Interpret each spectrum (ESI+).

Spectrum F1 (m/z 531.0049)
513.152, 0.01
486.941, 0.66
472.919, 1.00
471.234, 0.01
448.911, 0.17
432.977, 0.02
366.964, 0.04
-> Likely inorganic or metal-containing ion. This scan alone may not settle the call. Estimated probability 0.78. Retention time: 2.8 min.

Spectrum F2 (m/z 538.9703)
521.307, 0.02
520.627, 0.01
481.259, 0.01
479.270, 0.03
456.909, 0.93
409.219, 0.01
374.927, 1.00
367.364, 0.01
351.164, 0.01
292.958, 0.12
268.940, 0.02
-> Likely inorganic or metal-containing ion. This scan alone may not settle the call. Estimated probability 0.78. Retention time: 2.8 min.

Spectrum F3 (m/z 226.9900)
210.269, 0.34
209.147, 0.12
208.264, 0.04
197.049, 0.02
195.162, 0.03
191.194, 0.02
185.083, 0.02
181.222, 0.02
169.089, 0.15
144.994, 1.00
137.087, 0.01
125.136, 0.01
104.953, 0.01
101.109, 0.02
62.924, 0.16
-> Likely inorganic or metal-containing ion. This scan alone may not settle the call. Estimated probability 0.78. Retention time: 2.8 min.

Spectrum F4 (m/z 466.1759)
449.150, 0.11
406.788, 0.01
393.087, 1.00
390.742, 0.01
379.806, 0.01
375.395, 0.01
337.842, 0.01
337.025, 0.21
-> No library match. Tentative formulas, best first: C28H24N3O4+, score 0.74. If C28H24N3O4+: fragments: 449.150 C28H21N2O4+, 393.087 C24H13N2O4+. Precursor loses NH3 to 449.150. Retention time: 3.0 min.

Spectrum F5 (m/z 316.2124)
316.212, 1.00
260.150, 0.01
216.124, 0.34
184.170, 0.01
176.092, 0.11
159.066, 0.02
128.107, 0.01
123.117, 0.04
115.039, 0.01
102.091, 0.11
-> [M+H]+ of C16H29NO5; best candidate, uncertain: COC(=O)CCC(=O)OCCN1C(C)(C)CC(O)CC1(C)C. Estimated probability 0.64. Retention time: 3.1 min.
Peak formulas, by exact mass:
  316.212: C16H30NO5+ precursor
  216.124: C10H18NO4+ (loss of C6H12O)
  176.092: C7H14NO4+ (loss of C9H16O)
  159.066: C7H11O4+ (loss of C9H19NO)
  123.117: C9H15+ (loss of C7H15NO5)
  102.091: C5H12NO+
Possible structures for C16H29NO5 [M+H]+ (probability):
  COC(=O)CCC(=O)OCCN1C(C)(C)CC(O)CC1(C)C, p=0.64
  C=C(CC(=O)OC)OOCCN1C(C)(C)CC(O)CC1(C)C, p=0.06
  COC(=O)CCC(=O)OCCN1C(C)(C)CCC(O)C1(C)C, p=0.03
  none of these, p=0.27

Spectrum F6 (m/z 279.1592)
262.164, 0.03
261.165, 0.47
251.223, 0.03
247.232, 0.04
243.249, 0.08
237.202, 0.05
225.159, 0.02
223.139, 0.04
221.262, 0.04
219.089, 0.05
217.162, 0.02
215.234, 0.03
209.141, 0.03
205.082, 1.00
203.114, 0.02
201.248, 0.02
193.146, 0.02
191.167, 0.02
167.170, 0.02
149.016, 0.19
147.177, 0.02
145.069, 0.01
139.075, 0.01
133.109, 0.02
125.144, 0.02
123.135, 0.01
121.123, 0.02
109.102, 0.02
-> Composition C16H23O4+; not identified further. This scan alone may not settle the call. Much of the strong signal is not assigned to this ion. Retention time: 3.3 min.

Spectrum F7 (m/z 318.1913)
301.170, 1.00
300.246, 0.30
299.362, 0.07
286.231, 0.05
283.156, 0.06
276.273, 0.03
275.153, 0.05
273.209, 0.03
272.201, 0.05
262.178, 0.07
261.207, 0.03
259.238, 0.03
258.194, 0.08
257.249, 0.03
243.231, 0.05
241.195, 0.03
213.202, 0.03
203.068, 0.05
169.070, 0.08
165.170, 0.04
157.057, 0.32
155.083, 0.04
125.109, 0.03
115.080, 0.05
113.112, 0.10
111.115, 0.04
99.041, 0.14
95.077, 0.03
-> Composition C15H28NO6+; not identified further. This scan alone may not settle the call. Retention time: 3.3 min.

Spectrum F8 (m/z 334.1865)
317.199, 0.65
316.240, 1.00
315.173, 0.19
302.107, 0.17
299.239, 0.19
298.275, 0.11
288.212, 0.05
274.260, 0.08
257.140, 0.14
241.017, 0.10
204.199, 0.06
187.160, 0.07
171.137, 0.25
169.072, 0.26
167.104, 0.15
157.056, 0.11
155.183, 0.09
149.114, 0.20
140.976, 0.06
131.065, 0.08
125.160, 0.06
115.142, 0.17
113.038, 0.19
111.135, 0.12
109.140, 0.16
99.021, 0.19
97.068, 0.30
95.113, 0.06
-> Composition C15H28NO7+; not identified further. This scan alone may not settle the call. Much of the strong signal is not assigned to this ion. Retention time: 3.4 min.

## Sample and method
MS platform: LTQ Velos ETD
Run type: pooled QC
Method: lipidomics LC-MS/MS positive mode
Study: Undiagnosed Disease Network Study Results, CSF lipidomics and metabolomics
